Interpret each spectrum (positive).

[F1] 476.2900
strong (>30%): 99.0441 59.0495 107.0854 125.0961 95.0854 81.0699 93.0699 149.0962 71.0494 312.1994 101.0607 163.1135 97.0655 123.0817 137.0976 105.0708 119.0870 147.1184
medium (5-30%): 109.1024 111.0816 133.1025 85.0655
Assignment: By mass alone: 111.0816 C7H11O+, 107.0854 C8H11+, 105.0708 C8H9+, 101.0607 C5H9O2+, 97.0655 C6H9O+, 95.0854 C7H11+, 93.0699 C7H9+, 85.0655 C5H9O+, 81.0699 C6H9+, 59.0495 C3H7O+. Retention time: 4.4 min.

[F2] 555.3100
strong (>30%): 555.3137 [precursor] 125.0961
medium (5-30%): 83.0856 [C6H11+] 227.1271 [C12H19O4+] 97.1011 [C7H13+] 107.0853 [C8H11+] 189.1120 [C9H17O4+] 395.2040 [C19H32NaO7+] 111.0804 [C7H11O+] 143.1066 [C8H15O2+] 81.0701 [C6H9+] 367.2088 55.0547 [C4H7+] 59.0496 [C3H7O+] 213.1122 [C11H17O4+] 93.0698 [C7H9+] 123.0805 139.0755 [C8H11O2+] 127.1133 109.1011 [C8H13+] 175.0986 69.0702 [C5H9+]
Assignment: Ion formula probably C27H48NaO10+. Retention time: 4.4 min.

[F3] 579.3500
strong (>30%): 579.3544 [precursor] 59.0495 [C3H7O+] 125.0962
medium (5-30%): 81.0699 [C6H9+] 463.2656 [C26H39O7+] 437.2505 [C24H37O7+] 227.1276 [C12H19O4+] 107.0867 [C8H11+] 97.1021 [C7H13+] 95.0864 [C7H11+] 363.2197 55.0550 [C4H7+] 109.1023 [C8H13+] 195.0659 [C10H11O4+] 109.0659 [C7H9O+] 83.0864 [C6H11+] 123.0820 121.1029 133.1024 93.0707 [C7H9+] 83.0500 [C5H7O+] 447.3563
Assignment: Ion formula probably C32H51O9+. This scan alone may not settle the call. Retention time: 4.4 min.

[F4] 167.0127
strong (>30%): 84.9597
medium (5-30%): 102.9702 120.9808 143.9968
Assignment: Reads as inorganic or metal-containing ion. Retention time: 4.5 min.

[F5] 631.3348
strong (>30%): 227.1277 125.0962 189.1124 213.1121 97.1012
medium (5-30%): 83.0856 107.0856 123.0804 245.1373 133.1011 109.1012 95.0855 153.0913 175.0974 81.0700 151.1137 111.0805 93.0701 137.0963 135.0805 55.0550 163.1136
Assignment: Formula candidates: C31H51O13+, score 0.14. By mass alone: 133.1011 C10H13+, 109.1012 C8H13+, 107.0856 C8H11+, 97.1012 C7H13+, 95.0855 C7H11+, 93.0701 C7H9+, 83.0856 C6H11+, 81.0700 C6H9+, 55.0550 C4H7+. Retention time: 4.5 min.

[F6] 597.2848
strong (>30%): 597.2840 [precursor] 211.0942 [C9H16NaO4+]
medium (5-30%): 180.1019 409.1828 197.0787 [C8H14NaO4+] 125.0962 227.1275 [C12H19O4+] 423.1976 [C20H32NaO8+] 183.0631 [C7H12NaO4+] 97.1012 [C7H13+] 437.2146 213.1122 [C11H17O4+] 189.1120 [C9H17O4+] 83.0855 [C6H11+] 410.1858 143.0705 [C7H11O3+] 107.0856 [C8H11+] 111.0804 [C7H11O+]
weak (<5%): 199.0968 [C10H15O4+] 175.0969 [C8H15O4+] 55.0546 [C4H7+] 212.0983
Assignment: Ion formula probably C28H46NaO12+. Retention time: 4.5 min.

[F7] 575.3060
strong (>30%): 227.1276 [C12H19O4+] 125.0962 189.1122 [C9H17O4+] 213.1121 [C11H17O4+] 97.1012 [C7H13+] 83.0856 [C6H11+]
medium (5-30%): 387.2011 [C19H31O8+] 175.0966 [C8H15O4+] 143.0703 [C7H11O3+] 199.0966 [C10H15O4+] 111.0805 [C7H11O+] 401.2170 [C20H33O8+] 228.1310 369.1907 [C19H29O7+] 153.0910 [C9H13O2+] 383.2061 [C20H31O7+] 69.0701 [C5H9+] 245.1377 [C12H21O5+] 171.1015 [C9H15O3+] 139.0756 [C8H11O2+] 415.2328 [C21H35O8+] 107.0855 [C8H11+]
Assignment: Ion formula probably C28H47O12+. Retention time: 4.5 min.

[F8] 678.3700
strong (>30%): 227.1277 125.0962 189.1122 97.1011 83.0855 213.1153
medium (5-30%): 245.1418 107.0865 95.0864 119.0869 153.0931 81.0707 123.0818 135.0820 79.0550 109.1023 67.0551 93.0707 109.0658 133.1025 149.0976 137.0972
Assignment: By mass alone: 137.0972 C9H13O+, 109.1023 C8H13+, 109.0658 C7H9O+, 107.0865 C8H11+, 97.1011 C7H13+, 95.0864 C7H11+, 93.0707 C7H9+, 83.0855 C6H11+, 81.0707 C6H9+, 79.0550 C6H7+, 67.0551 C5H7+. Retention time: 4.5 min.

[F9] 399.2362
strong (>30%): 109.1012 [C8H13+] 125.0963 67.0546 [C5H7+] 97.1012 [C7H13+] 189.1123 [C9H17O4+] 399.2386 [precursor] 227.1276 [C12H19O4+] 95.0856 [C7H11+] 83.0856 [C6H11+]
medium (5-30%): 107.0855 [C8H11+] 155.1066 [C9H15O2+] 81.0700 [C6H9+] 93.0699 [C7H9+] 99.0451 [C5H7O2+] 71.0858 [C5H11+] 127.0755 [C7H11O2+] 55.0547 [C4H7+] 123.0806 173.1176 [C9H17O3+] 111.0805 [C7H11O+] 137.0967 [C9H13O+] 119.0859 [C9H11+]
Assignment: Likely formula C21H34O7 ([M+H]+, ion C21H35O7+). Retention time: 4.5 min.

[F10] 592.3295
strong (>30%): 227.1277 [C12H19O4+] 125.0962 189.1123 [C9H17O4+]
medium (5-30%): 97.1012 [C7H13+] 387.2007 [C19H31O8+] 245.1378 [C12H21O5+] 213.1121 [C11H17O4+] 228.1310 83.0856 [C6H11+] 143.0703 [C7H11O3+] 199.0969 [C10H15O4+] 439.2692 [C24H39O7+] 415.2331 [C21H35O8+] 369.1907 [C19H29O7+] 399.2378 [C21H35O7+] 107.0854 [C8H11+] 171.1017 [C9H15O3+] 397.2216 [C21H33O7+] 175.0968 [C8H15O4+] 539.2842 [C28H43O10+] 153.0910 [C9H13O2+] 67.0545 [C5H7+]
Assignment: Ion formula probably C28H50NO12+. Retention time: 4.5 min.

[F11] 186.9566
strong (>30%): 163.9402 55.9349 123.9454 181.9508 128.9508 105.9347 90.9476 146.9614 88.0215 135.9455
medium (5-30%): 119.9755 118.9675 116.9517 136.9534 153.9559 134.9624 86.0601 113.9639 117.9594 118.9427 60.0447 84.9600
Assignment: Reads as inorganic or metal-containing ion. Retention time: 4.5 min.

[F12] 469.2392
strong (>30%): 469.2410 [precursor]
medium (5-30%): 225.1098 [C10H18NaO4+] 125.0961 281.1348 [C13H22NaO5+] 211.0948 [C9H16NaO4+] 267.1197 [C12H20NaO5+] 107.0867 [C8H11+] 97.1013 [C7H13+]
weak (<5%): 189.1149 93.0699 [C7H9+] 95.0856 [C7H11+] 109.1025 149.0961 [C10H13O+] 121.1014 [C9H13+] 99.0450 [C5H7O2+] 119.0856 [C9H11+] 239.1293 [C13H19O4+] 133.1032 111.0818 295.1562 [C16H23O5+] 81.0706 [C6H9+] 435.2806
Assignment: Ion formula probably C22H38NaO9+. Retention time: 4.5 min.

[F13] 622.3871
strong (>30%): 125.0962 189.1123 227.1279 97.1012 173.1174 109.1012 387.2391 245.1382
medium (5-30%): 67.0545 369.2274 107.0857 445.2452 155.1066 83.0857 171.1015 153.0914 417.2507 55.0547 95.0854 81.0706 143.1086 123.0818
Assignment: Formula candidates: C34H57NO7P+, score 0.33. By mass alone: 109.1012 C8H13+, 107.0857 C8H11+, 97.1012 C7H13+, 95.0854 C7H11+, 83.0857 C6H11+, 81.0706 C6H9+, 67.0545 C5H7+, 55.0547 C4H7+. Retention time: 4.5 min.

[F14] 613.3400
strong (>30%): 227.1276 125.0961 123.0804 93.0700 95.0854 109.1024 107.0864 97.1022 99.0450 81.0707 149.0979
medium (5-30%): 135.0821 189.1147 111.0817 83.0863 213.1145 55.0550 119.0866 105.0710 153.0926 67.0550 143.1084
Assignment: By mass alone: 119.0866 C9H11+, 109.1024 C8H13+, 107.0864 C8H11+, 105.0710 C8H9+, 99.0450 C5H7O2+, 97.1022 C7H13+, 95.0854 C7H11+, 93.0700 C7H9+, 83.0863 C6H11+, 81.0707 C6H9+, 67.0550 C5H7+, 55.0550 C4H7+. Retention time: 4.5 min.

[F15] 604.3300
strong (>30%): 227.1276 [C12H19O4+] 213.1121 [C11H17O4+] 125.0962 123.0805 189.1123 [C9H17O4+] 97.1012 [C7H13+] 399.2005 [C20H31O8+] 383.2062 [C20H31O7+] 569.2943 [C29H45O11+] 413.2171 [C21H33O8+]
medium (5-30%): 83.0855 [C6H11+] 175.0966 [C8H15O4+] 245.1377 [C12H21O5+] 141.0911 [C8H13O2+] 81.0699 [C6H9+] 95.0855 [C7H11+] 187.0966 [C9H15O4+] 111.0805 [C7H11O+] 139.0756 [C8H11O2+] 153.0911 [C9H13O2+] 107.0855 [C8H11+] 109.1013 [C8H13+]
Assignment: Ion formula probably C29H50NO12+. This ion alone may not settle the call. Retention time: 4.5 min.

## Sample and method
Sample origin: Homo sapiens
MS platform: Q Exactive
Preparation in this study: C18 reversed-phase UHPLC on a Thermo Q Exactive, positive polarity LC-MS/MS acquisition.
Sample: material: feces; method: C18 RP-UHPLC, positive mode, Q Exactive
Title: ONR HumanStudy
Repository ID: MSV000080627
